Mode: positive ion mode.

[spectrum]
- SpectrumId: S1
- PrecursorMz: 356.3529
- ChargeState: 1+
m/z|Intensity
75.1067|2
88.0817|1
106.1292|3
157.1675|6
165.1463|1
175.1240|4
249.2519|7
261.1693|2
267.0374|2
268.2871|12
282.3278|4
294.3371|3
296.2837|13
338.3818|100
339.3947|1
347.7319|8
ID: Ion formula C22H46NO2+; adduct and structure open. Much of the strong signal is not assigned to this ion. RT = 1209 s

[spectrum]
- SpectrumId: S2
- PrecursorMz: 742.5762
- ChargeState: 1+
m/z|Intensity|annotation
184.0484|57|
480.4286|2|
502.4828|5|C30H64NO4+
601.5693|100|C37H78O3P+ (C5H3NO4 lost)
681.6692|2|
682.5956|12|
683.5562|11|
ID: Tentative composition C42H81NO7P+. This scan alone may not settle the call. Confidence 0.76. RT = 1212 s

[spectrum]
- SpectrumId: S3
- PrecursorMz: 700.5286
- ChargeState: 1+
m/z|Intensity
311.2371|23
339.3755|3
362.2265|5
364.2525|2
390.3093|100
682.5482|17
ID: Tentative composition C39H75NO7P+. This scan alone may not settle the call. RT = 1226 s

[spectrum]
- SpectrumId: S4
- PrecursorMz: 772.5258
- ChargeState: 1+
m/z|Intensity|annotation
91.0545|1|
93.0702|2|
95.0858|4|
97.0651|2|
97.1015|2|
107.0857|2|
109.1015|3|
120.9665|25|
121.1015|3|
125.0003|2|
135.1174|2|
145.9982|5|C2H6NNaO3P+
162.9562|2|
164.0089|33|C2H8NNaO4P+
176.9930|3|
184.0739|100|
184.1030|1|
185.0778|3|
279.2693|9|C19H35O+
386.2445|2|
417.2385|3|
463.2229|4|
489.2390|12|C25H39NaO6P+
609.5261|6|C41H69O3+ (C2H7NNaO4P lost)
631.5082|23|
649.5182|4|
729.4851|26|C41H71NaO7P+ (C2H5N lost)
772.5233|2|precursor
ID: Tentative composition C43H76NNaO7P+. Confidence 0.76. RT = 1227 s

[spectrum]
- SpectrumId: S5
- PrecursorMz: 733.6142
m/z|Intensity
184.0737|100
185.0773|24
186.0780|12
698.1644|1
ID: Tentative composition C41H84N2O6P+. The selected precursor is its M+2 isotope peak. Confidence 0.75. RT = 1232 s

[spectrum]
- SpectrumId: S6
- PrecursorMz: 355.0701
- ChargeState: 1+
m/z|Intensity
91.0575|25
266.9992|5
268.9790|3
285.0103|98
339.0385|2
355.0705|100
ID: Reads as siloxane background ion. Confidence 0.95. RT = 1241 s

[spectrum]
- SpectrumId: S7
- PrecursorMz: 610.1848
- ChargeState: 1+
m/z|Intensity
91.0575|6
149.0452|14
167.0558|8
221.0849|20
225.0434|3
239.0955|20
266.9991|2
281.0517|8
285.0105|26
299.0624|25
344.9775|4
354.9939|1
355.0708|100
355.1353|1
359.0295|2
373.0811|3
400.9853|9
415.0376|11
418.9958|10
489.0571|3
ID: Reads as siloxane background ion. Confidence 0.95. RT = 1245 s

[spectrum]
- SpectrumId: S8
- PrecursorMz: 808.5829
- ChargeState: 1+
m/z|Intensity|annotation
95.0857|2|
97.1014|1|
109.1014|1|
121.1014|1|
135.1173|1|
146.9613|1|
146.9822|100|C2H5NaO4P+
184.0738|3|
247.2429|1|
265.2533|5|C18H33O+
467.2543|7|C23H41NaO6P+
504.3459|2|
526.3289|1|
603.5363|44|C39H71O4+
625.5182|65|
749.5106|18|C41H75NaO8P+ (C3H9N lost)
808.5851|7|precursor
ID: A weak lead: PC 36:2, C44H84NO8P, [M+Na]+. This scan alone may not settle the call. Confidence 0.65. RT = 1246 s

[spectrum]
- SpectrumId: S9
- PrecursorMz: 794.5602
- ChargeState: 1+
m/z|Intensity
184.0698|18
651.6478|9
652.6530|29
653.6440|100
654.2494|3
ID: Tentative composition C45H79NO8P+. The selected precursor is its M+2 isotope peak. RT = 1248 s

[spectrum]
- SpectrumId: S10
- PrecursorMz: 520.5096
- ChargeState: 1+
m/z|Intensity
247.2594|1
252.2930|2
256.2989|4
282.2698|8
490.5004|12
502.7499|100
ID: Reads as inorganic or metal-containing ion. Confidence 0.80. RT = 1255 s

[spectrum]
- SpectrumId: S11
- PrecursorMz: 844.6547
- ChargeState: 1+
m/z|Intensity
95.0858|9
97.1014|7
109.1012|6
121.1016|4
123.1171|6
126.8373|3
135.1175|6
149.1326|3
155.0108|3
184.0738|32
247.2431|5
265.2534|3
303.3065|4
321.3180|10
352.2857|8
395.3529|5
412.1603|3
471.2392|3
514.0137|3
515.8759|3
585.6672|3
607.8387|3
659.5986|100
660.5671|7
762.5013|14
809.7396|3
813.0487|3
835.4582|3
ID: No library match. No formula scored well. Low-mass fragments fit 135.1175 C10H15+, 123.1171 C9H15+, 109.1012 C8H13+, 97.1014 C7H13+, 95.0858 C7H11+. RT = 1256 s

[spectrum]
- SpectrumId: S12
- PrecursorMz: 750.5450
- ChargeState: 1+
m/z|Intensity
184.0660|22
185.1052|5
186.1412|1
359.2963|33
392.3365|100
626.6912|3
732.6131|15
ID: Tentative composition C43H77NO7P+. RT = 1258 s

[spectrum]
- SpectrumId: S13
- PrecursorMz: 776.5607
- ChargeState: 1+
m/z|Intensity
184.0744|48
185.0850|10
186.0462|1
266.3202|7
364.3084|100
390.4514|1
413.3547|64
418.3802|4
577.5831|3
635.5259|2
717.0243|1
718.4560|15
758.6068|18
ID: Tentative composition C45H79NO7P+. This scan alone may not settle the call. RT = 1260 s

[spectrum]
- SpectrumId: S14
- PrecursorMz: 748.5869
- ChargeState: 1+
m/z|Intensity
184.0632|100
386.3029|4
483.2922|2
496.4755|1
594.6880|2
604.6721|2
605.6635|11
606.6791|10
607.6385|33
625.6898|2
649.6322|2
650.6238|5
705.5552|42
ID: Tentative composition C41H83NO8P+. This scan alone may not settle the call. RT = 1269 s

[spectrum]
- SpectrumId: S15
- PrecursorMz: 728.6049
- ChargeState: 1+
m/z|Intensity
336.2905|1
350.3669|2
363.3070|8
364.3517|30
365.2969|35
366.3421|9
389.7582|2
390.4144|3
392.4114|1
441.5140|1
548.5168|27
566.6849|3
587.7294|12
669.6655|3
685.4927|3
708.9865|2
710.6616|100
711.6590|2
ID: Tentative composition C42H82NO8+. This scan alone may not settle the call. Much of the strong signal is not assigned to this ion. RT = 1272 s

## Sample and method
Species: Homo sapiens
Mass spectrometer: LTQ Orbitrap Velos
Strain: HEK293T
Treatment: viral protein NSP1 plasmid
Time: 48 h
Material: cells
Title: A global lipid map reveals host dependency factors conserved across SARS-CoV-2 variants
